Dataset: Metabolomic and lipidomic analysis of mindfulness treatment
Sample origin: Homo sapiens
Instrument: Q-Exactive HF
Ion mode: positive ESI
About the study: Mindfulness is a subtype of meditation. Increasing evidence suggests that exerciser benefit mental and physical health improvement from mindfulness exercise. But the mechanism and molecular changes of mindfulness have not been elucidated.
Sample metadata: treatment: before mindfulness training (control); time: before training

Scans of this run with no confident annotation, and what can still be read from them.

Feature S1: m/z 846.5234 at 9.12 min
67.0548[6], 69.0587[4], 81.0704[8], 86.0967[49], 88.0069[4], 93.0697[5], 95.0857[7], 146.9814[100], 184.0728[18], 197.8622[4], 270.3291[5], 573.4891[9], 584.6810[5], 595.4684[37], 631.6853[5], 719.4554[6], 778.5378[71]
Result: Low-mass fragments fit 95.0857 C7H11+, 86.0967 C5H12N+, 81.0704 C6H9+, 67.0548 C5H7+.

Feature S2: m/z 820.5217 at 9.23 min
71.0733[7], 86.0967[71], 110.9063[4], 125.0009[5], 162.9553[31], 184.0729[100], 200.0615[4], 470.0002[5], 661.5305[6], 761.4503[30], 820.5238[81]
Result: Losses from the precursor: C3H9N to 761.4503. Low-mass fragments fit 86.0967 C5H12N+.

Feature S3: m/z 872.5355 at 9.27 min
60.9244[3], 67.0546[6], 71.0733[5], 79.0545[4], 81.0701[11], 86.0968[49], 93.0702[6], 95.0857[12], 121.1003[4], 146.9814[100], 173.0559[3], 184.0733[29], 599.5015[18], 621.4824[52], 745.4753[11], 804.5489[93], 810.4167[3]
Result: Low-mass fragments fit 95.0857 C7H11+, 93.0702 C7H9+, 86.0968 C5H12N+, 81.0701 C6H9+, 67.0546 C5H7+.

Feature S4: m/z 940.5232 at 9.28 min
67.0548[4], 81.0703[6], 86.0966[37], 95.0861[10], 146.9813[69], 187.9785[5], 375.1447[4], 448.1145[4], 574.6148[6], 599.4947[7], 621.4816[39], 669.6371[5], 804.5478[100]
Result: Low-mass fragments fit 95.0861 C7H11+, 86.0966 C5H12N+, 81.0703 C6H9+. Often a marker: 86.0966 (leucine or isoleucine immonium); isomers are possible.

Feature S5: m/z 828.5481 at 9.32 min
60.0522[3], 65.9175[4], 67.0547[15] "C5H7+", 69.0705[5] "C5H9+", 71.0736[14], 79.0548[4] "C6H7+", 81.0704[13] "C6H9+", 81.8679[3], 86.0968[82] "C5H12N+", 91.0546[14] "C7H7+", 93.0705[3], 95.0858[11] "C7H11+", 105.0698[6] "C8H9+", 106.8968[3], 109.1012[4], 121.1009[3], 146.9814[100] "C2H5NaO4P+", 184.0737[31], 339.2878[3], 623.5026[3], 645.4855[42], 769.4793[26] "C43H71NaO8P+ (loss of C3H9N)", 770.4729[3], 804.5383[3], 828.5499[95] "C46H80NNaO8P+ precursor"
Result: C46H80NNaO8P+; most likely C46H80NO8P as [M+Na]+. No structure assigned. Class: Glycerophospholipids.

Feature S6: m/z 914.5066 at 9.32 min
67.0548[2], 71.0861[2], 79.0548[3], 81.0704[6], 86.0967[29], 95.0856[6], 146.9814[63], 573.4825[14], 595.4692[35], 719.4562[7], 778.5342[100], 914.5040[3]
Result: Low-mass fragments fit 95.0856 C7H11+, 86.0967 C5H12N+, 81.0704 C6H9+. Often a marker: 86.0967 (leucine or isoleucine immonium); isomers are possible.

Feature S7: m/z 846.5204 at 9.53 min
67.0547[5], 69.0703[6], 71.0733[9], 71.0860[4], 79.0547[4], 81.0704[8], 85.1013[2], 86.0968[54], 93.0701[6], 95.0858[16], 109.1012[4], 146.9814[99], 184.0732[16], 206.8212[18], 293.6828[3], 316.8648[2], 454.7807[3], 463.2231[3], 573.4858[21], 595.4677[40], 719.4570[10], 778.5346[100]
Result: Low-mass fragments fit 95.0858 C7H11+, 93.0701 C7H9+, 86.0968 C5H12N+, 81.0704 C6H9+, 69.0703 C5H9+.

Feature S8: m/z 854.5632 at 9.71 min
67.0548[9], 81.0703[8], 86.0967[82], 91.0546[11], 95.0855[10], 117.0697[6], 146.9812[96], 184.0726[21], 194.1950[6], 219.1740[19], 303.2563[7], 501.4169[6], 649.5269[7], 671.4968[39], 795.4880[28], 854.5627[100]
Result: Low-mass fragments fit 117.0697 C9H9+, 95.0855 C7H11+, 91.0546 C7H7+, 86.0967 C5H12N+, 81.0703 C6H9+, 67.0548 C5H7+.

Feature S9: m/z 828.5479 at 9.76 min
67.0547[10] "C5H7+", 69.0703[3], 71.0734[10], 71.0859[6] "C5H11+", 79.0548[8] "C6H7+", 81.0703[10] "C6H9+", 83.0860[4] "C6H11+", 85.1014[4], 86.0967[72] "C5H12N+", 91.0545[12] "C7H7+", 93.0702[7] "C7H9+", 95.0857[8] "C7H11+", 105.0702[6] "C8H9+", 107.0856[2], 109.1006[4] "C8H13+", 117.0699[5] "C9H9+", 119.0853[3], 123.1168[2], 129.0698[2], 131.0852[6] "C10H11+", 145.1006[3], 146.9813[100] "C2H5NaO4P+", 163.0154[2], 441.2396[2], 513.2356[4], 623.5027[7], 645.4831[47] "C34H71NaO7P+", 769.4755[26] "C43H71NaO8P+ (loss of C3H9N)", 828.5490[91] "C46H80NNaO8P+ precursor"
Result: C46H80NNaO8P+; most likely C46H80NO8P as [M+Na]+. No structure assigned. Class: Glycerophospholipids.

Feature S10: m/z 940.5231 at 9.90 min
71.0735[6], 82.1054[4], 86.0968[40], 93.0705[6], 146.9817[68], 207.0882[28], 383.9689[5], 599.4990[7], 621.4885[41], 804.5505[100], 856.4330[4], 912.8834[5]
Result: Low-mass fragments fit 93.0705 C7H9+, 86.0968 C5H12N+. Often a marker: 86.0968 (leucine or isoleucine immonium); isomers are possible.

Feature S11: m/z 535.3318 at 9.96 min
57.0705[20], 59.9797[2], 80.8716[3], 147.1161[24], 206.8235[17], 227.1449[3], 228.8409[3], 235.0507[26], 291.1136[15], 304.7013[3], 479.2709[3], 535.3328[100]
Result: Losses from the precursor: C4H8 to 479.2709. Low-mass fragments fit 57.0705 C4H9+.

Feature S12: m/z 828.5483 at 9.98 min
67.0548[8] "C5H7+", 71.0735[13], 71.0861[7] "C5H11+", 79.0547[8] "C6H7+", 81.0702[11] "C6H9+", 83.0860[5] "C6H11+", 85.1016[6] "C6H13+", 86.0968[78] "C5H12N+", 91.0546[11] "C7H7+", 93.0699[8] "C7H9+", 95.0858[14] "C7H11+", 97.1013[2], 105.0700[5] "C8H9+", 109.1013[5] "C8H13+", 117.0698[4] "C9H9+", 119.0856[4], 131.0853[7] "C10H11+", 145.1007[4] "C11H13+", 146.9814[100] "C2H5NaO4P+", 184.0733[10], 513.2374[2], 623.5014[7], 645.4827[45], 769.4767[34] "C43H71NaO8P+ (loss of C3H9N)", 828.5487[99] "C46H80NNaO8P+ precursor"
Result: C46H80NNaO8P+; most likely C46H80NO8P as [M+Na]+. No structure assigned. Class: Glycerophospholipids.

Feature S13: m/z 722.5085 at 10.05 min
67.0548[10] "C5H7+", 79.0545[7] "C6H7+", 81.0701[10] "C6H9+", 86.0968[12] "C5H12N+", 91.0544[9] "C7H7+", 95.0859[6] "C7H11+", 109.1016[5] "C8H13+", 119.0857[8] "C9H11+", 121.1013[8] "C9H13+", 125.0003[7] "C2H6O4P+", 136.9664[6], 137.1804[7], 184.0729[100] "C5H15NO4P+", 361.2725[50], 362.2437[11]
Result: Ion formula probably C41H73NO7P+.

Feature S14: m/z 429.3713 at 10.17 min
57.0704[6] "C4H9+", 71.0861[9] "C5H11+", 129.9906[5], 136.0680[5], 149.0951[9], 163.1107[26], 165.0905[90] "C10H13O2+", 205.1210[8], 206.8133[46], 333.3401[6], 424.9899[5], 429.3725[100] "C29H49O2+ precursor"
Result: Ion formula probably C29H49O2+.

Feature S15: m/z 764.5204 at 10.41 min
55.0550[3], 57.0705[15] "C4H9+", 67.0547[21] "C5H7+", 69.0704[6] "C5H9+", 71.0860[15] "C5H11+", 79.0547[16] "C6H7+", 81.0702[20] "C6H9+", 83.0859[9] "C6H11+", 85.1016[9] "C6H13+", 86.0967[4], 91.0545[21] "C7H7+", 93.0701[14] "C7H9+", 95.0857[21] "C7H11+", 97.1013[3], 105.0699[11] "C8H9+", 107.0855[5] "C8H11+", 109.1012[10] "C8H13+", 117.0696[9] "C9H9+", 119.0853[10] "C9H11+", 121.1011[3], 123.1167[3], 129.0694[4], 131.0851[9] "C10H11+", 133.1012[6] "C10H13+", 143.0855[3], 145.1012[7] "C11H13+", 157.1014[2], 159.1161[4] "C12H15+", 184.0729[15] "C5H15NO4P+", 282.2780[4], 313.2712[7], 354.2770[4], 623.5014[100], 764.5297[3] "C43H75NO8P+ precursor"
Result: Ion formula C43H75NO8P+; adduct and structure open. Class: Glycerophospholipids.

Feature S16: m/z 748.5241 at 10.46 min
55.0550[5] "C4H7+", 67.0548[29] "C5H7+", 69.0702[4] "C5H9+", 79.0546[29] "C6H7+", 81.0703[29] "C6H9+", 83.0858[3], 91.0547[30] "C7H7+", 93.0701[25] "C7H9+", 95.0490[3], 95.0859[20] "C7H11+", 97.0651[4], 105.0698[17] "C8H9+", 107.0854[9] "C8H11+", 109.1012[4], 117.0697[10] "C9H9+", 119.0854[16] "C9H11+", 121.1011[9] "C9H13+", 129.0541[8] "C6H9O3+", 131.0855[15] "C10H11+", 133.1006[11] "C10H13+", 135.1163[4], 145.1006[9] "C11H13+", 147.1161[3], 159.1160[5] "C12H15+", 173.1315[3], 184.0726[8] "C5H15NO4P+", 201.1640[4], 292.2980[12], 359.2569[100], 361.2756[14] "C23H37O3+", 388.2593[3], 390.2753[49] "C24H38O4+•", 482.2675[2], 555.5750[2], 607.5058[10], 748.5236[2] "C43H75NO7P+ precursor"
Result: Ion formula C43H75NO7P+; adduct and structure open. Class: Glycerophospholipids.
